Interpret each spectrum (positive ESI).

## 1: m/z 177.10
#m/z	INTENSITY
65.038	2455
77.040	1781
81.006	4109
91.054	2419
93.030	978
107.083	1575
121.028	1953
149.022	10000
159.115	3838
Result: Likely inorganic or metal-containing ion. This scan alone may not settle the call. Retention 10.9 min.

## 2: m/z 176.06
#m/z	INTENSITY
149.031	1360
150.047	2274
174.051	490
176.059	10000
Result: Likely inorganic or metal-containing ion. This scan alone may not settle the call. Retention 10.8 min.

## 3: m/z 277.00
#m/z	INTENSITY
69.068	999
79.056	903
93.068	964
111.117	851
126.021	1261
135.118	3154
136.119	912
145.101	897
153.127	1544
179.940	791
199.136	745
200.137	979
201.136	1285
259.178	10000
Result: Likely inorganic or metal-containing ion. This scan alone may not settle the call. Retention 10.9 min.

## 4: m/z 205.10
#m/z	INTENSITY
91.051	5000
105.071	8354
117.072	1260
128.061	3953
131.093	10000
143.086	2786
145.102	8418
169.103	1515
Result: Likely inorganic or metal-containing ion. This scan alone may not settle the call. Retention 10.9 min.

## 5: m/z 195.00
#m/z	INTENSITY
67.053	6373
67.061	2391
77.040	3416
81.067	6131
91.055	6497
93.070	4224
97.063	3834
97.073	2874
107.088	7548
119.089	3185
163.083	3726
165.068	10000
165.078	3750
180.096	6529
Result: No confident match or formula. Retention 10.9 min.

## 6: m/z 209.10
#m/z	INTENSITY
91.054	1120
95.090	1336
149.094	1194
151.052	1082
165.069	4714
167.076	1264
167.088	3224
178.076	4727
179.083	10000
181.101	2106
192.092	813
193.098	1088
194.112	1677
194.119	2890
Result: Likely inorganic or metal-containing ion. This scan alone may not settle the call. Retention 10.8 min.

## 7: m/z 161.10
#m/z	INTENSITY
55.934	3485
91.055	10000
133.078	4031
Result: Likely inorganic or metal-containing ion. This scan alone may not settle the call. Retention 10.9 min.

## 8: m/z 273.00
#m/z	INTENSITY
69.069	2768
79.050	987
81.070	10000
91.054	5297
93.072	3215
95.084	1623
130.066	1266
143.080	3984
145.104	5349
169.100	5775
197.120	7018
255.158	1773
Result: Fragments with one fitting formula: 69.069 C5H9+. Retention 10.8 min.

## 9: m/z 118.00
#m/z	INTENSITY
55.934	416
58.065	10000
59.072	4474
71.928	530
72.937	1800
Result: Likely inorganic or metal-containing ion. This scan alone may not settle the call. Retention 10.9 min.

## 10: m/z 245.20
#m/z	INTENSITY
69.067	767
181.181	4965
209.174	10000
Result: Likely inorganic or metal-containing ion. This scan alone may not settle the call. Retention 10.9 min.

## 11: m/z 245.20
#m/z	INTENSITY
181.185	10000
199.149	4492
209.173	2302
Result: Likely inorganic or metal-containing ion. This scan alone may not settle the call. Retention 10.8 min.

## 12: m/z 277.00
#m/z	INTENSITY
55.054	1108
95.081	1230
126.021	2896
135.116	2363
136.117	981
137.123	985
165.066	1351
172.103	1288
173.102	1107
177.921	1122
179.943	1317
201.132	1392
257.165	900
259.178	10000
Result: Likely inorganic or metal-containing ion. This scan alone may not settle the call. Retention 10.8 min.

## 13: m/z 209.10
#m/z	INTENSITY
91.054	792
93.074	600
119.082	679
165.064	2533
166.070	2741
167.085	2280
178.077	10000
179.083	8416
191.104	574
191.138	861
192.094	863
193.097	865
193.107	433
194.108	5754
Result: Likely inorganic or metal-containing ion. This scan alone may not settle the call. Retention 10.9 min.

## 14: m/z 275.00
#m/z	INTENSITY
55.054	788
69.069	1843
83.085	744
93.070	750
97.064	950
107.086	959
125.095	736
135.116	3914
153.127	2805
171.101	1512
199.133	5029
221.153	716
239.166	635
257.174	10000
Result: Fragments with one fitting formula: 69.069 C5H9+, 55.054 C4H7+. Retention 10.8 min.

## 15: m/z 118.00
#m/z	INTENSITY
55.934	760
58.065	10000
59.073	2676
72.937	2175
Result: Likely inorganic or metal-containing ion. This scan alone may not settle the call. Retention 10.8 min.

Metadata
Organism: Mus musculus
MS platform: ABI Sciex 5600 TripleTOF
Preparation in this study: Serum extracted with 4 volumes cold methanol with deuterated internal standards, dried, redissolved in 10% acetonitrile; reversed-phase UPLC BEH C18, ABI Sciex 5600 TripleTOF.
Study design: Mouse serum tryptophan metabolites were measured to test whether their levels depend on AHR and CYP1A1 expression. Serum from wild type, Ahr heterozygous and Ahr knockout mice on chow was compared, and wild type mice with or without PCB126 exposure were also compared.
Material: serum
Genotype: wild type
Treatment: none (chow diet)
Run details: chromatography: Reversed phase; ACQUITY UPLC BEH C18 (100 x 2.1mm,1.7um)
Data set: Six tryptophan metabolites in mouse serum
